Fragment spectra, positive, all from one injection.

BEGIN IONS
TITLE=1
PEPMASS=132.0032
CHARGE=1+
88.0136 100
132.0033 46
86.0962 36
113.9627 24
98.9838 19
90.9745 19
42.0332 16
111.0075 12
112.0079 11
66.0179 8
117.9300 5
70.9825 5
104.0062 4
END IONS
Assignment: Reads as salt cluster ion (C3H4NO2Na2+). A better scan would help confirm this. Estimated probability 0.94. Retention 0.4 min.

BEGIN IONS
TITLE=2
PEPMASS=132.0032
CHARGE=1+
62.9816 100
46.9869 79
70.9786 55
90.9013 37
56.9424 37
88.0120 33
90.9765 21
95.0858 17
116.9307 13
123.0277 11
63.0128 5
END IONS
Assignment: Reads as salt cluster ion (C3H4NO2Na2+). A better scan would help confirm this. Estimated probability 0.95. Retention 0.4 min.

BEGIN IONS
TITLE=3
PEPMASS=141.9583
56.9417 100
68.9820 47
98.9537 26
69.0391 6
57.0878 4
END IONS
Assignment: Reads as inorganic or metal-containing ion. A better scan would help confirm this. Estimated probability 0.69. Retention 0.4 min.

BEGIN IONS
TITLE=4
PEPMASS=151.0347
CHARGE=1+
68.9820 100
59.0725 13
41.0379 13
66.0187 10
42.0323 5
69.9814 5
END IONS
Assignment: Tentative composition C3H7N2O5+. Another ion of the same compound would help confirm this. Some main peaks are unassigned, so the spectrum may be mixed. Retention 0.4 min.

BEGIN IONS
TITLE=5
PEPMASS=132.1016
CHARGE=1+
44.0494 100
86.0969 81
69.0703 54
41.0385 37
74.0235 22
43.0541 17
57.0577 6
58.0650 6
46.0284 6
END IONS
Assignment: Tentatively Leucine, CC(C)CC(N)C(=O)O or a related isomer (C6H13NO2, [M+H]+). Class: Carboxylic acids and derivatives. Estimated probability 0.63. Retention 0.5 min.
Peak formulas, by exact mass: 41.0385 C3H5+; 43.0541 C3H7+; 44.0494 C2H6N+; 46.0284 CH4NO+; 58.0650 C3H8N+; 69.0703 C5H9+; 74.0235 C2H4NO2+; 86.0969 C5H12N+
Possible structures for C6H13NO2 [M+H]+ (probability): Leucine, CC(C)CC(N)C(=O)O: 0.63; Isoleucine, CCC(C)C(N)C(=O)O: 0.13; something else: 0.24

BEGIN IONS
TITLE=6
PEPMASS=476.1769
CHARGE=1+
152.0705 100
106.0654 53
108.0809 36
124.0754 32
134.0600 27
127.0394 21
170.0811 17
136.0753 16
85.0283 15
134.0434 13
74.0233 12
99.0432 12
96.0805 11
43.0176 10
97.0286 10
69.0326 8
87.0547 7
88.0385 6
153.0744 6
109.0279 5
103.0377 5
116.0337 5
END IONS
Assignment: Tentatively Cc1ncc(COC2OC(COC(=O)CC(C)(O)CC(=O)O)C(O)C(O)C2O)c(CO)c1O or a related isomer (C20H29NO12, [M+H]+). Estimated probability 0.50. Retention 0.6 min.
Peak formulas, by exact mass: 43.0176 C2H3O+; 69.0326 C4H5O+; 74.0233 C2H4NO2+; 85.0283 C4H5O2+; 88.0385 C3H6NO2+; 96.0805 C6H10N+; 97.0286 C5H5O2+; 99.0432 C5H7O2+; 103.0377 C4H7O3+; 106.0654 C7H8N+; 108.0809 C7H10N+; 109.0279 C6H5O2+; 116.0337 C4H6NO3+; 124.0754 C7H10NO+; 127.0394 C6H7O3+; 134.0434 C4H8NO4+; 134.0600 C8H8NO+; 136.0753 C8H10NO+; 152.0705 C8H10NO2+; 170.0811 C8H12NO3+
Possible structures for C20H29NO12 [M+H]+ (probability): Cc1ncc(COC2OC(COC(=O)CC(C)(O)CC(=O)O)C(O)C(O)C2O)c(CO)c1O: 0.23; something else: 0.77

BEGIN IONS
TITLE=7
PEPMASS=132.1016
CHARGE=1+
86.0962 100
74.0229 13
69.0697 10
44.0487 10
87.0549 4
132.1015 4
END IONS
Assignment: Likely Leucine, CC(C)CC(N)C(=O)O or a close isomer (C6H13NO2, [M+H]+). Class: Carboxylic acids and derivatives. Estimated probability 0.81. Retention 0.6 min.
Peak formulas, by exact mass: 44.0487 C2H6N+; 69.0697 C5H9+; 74.0229 C2H4NO2+; 86.0962 C5H12N+; 132.1015 precursor
Possible structures for C6H13NO2 [M+H]+ (probability): Leucine, CC(C)CC(N)C(=O)O: 0.81; something else: 0.19

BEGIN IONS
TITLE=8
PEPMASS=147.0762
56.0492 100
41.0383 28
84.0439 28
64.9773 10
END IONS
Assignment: Likely Glutamine, NC(=O)CCC(N)C(=O)O (C5H10N2O3, [M+H]+). Estimated probability 0.88. Retention 0.6 min.
Peak formulas, by exact mass: 41.0383 C3H5+; 56.0492 C3H6N+; 84.0439 C4H6NO+
Possible structures for C5H10N2O3 [M+H]+ (probability): Glutamine, NC(=O)CCC(N)C(=O)O: 0.88; something else: 0.12

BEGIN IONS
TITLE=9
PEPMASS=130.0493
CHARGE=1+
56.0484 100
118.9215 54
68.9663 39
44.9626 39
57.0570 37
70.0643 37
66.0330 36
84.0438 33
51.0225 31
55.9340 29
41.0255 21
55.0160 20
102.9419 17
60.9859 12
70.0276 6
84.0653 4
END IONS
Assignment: Likely formula C5H7NO3 ([M+H]+, ion C5H8NO3+). Estimated probability 0.71. Retention 0.6 min.
Peak formulas, by exact mass: 51.0225 C4H3+; 56.0484 C3H6N+; 66.0330 C4H4N+; 70.0276 C3H4NO+; 84.0438 C4H6NO+
Possible structures for C5H7NO3 [M+H]+ (probability): Pyroglutamic acid, O=C1CCC(C(=O)O)N1: 0.07; 1-Pyrroline-4-hydroxy-2-carboxylate, O=C(O)C1=NCC(O)C1: 0.03; something else: 0.90

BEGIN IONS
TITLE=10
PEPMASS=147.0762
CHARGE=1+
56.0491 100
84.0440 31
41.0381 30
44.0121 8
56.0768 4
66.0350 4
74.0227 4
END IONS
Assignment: Likely Glutamine, NC(=O)CCC(N)C(=O)O (C5H10N2O3, [M+H]+). Estimated probability 0.88. Retention 0.6 min.
Peak formulas, by exact mass: 41.0381 C3H5+; 44.0121 CH2NO+; 56.0491 C3H6N+; 74.0227 C2H4NO2+; 84.0440 C4H6NO+
Possible structures for C5H10N2O3 [M+H]+ (probability): Glutamine, NC(=O)CCC(N)C(=O)O: 0.88; something else: 0.12

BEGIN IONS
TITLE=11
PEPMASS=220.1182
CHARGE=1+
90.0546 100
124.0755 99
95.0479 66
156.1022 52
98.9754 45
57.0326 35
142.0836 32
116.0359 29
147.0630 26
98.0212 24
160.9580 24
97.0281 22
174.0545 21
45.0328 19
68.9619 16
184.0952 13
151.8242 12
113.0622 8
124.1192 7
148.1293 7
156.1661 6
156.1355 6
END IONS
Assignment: [M+H]+ of C9H17NO5; best candidate, uncertain: pantothenic acid, CC(C)(CO)C(O)C(=O)NCCC(=O)O. Estimated probability 0.58. Retention 0.7 min.
Peak formulas, by exact mass: 45.0328 C2H5O+; 57.0326 C3H5O+; 90.0546 C3H8NO2+; 95.0479 C6H7O+; 97.0281 C5H5O2+; 124.0755 C7H10NO+; 156.1022 C8H14NO2+; 184.0952 C9H14NO3+
Possible structures for C9H17NO5 [M+H]+ (probability): pantothenic acid, CC(C)(CO)C(O)C(=O)NCCC(=O)O: 0.58; something else: 0.42

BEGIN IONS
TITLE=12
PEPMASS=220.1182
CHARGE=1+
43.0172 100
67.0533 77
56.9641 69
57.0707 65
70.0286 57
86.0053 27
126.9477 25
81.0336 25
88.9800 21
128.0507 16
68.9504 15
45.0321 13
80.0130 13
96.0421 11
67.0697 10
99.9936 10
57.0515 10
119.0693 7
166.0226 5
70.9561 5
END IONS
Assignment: Tentative composition C9H18NO5+. Estimated probability 0.86. Retention 0.7 min.
Peak formulas, by exact mass: 43.0172 C2H3O+; 57.0707 C4H9+; 67.0533 C5H7+; 70.0286 C3H4NO+; 80.0130 C4H2NO+; 81.0336 C5H5O+; 119.0693 C5H11O3+
Possible structures for C9H17NO5 [M+H]+ (probability): pantothenic acid, CC(C)(CO)C(O)C(=O)NCCC(=O)O: 0.22; something else: 0.78

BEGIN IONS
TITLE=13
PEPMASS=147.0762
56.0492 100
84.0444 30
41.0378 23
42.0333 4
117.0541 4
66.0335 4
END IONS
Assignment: Likely Glutamine, NC(=O)CCC(N)C(=O)O (C5H10N2O3, [M+H]+). Class: Carboxylic acids and derivatives. Estimated probability 0.87. Retention 0.7 min.
Peak formulas, by exact mass: 41.0378 C3H5+; 42.0333 C2H4N+; 56.0492 C3H6N+; 66.0335 C4H4N+; 84.0444 C4H6NO+
Possible structures for C5H10N2O3 [M+H]+ (probability): Glutamine, NC(=O)CCC(N)C(=O)O: 0.87; something else: 0.13

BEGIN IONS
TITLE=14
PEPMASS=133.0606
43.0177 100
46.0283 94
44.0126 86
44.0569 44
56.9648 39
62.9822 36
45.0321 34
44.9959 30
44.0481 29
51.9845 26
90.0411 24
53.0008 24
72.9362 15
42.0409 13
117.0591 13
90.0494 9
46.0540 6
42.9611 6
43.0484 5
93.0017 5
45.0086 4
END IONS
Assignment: Likely formula C4H8N2O3 ([M+H]+, ion C4H9N2O3+). Estimated probability 0.78. Retention 0.7 min.
Peak formulas, by exact mass: 43.0177 C2H3O+; 44.0126 CH2NO+; 44.9959 CHO2+; 46.0283 CH4NO+

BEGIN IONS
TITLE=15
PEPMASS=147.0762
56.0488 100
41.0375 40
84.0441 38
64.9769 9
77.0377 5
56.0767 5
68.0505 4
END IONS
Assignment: Likely Glutamine, NC(=O)CCC(N)C(=O)O (C5H10N2O3, [M+H]+). Class: Carboxylic acids and derivatives. Estimated probability 0.88. Retention 0.7 min.
Peak formulas, by exact mass: 41.0375 C3H5+; 56.0488 C3H6N+; 68.0505 C4H6N+; 84.0441 C4H6NO+
Possible structures for C5H10N2O3 [M+H]+ (probability): Glutamine, NC(=O)CCC(N)C(=O)O: 0.88; something else: 0.12

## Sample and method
Species: Thapsia garganica
Preparation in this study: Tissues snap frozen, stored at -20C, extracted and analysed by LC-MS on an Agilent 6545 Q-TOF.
Dataset: Thapsia Chemical Defense
Keywords: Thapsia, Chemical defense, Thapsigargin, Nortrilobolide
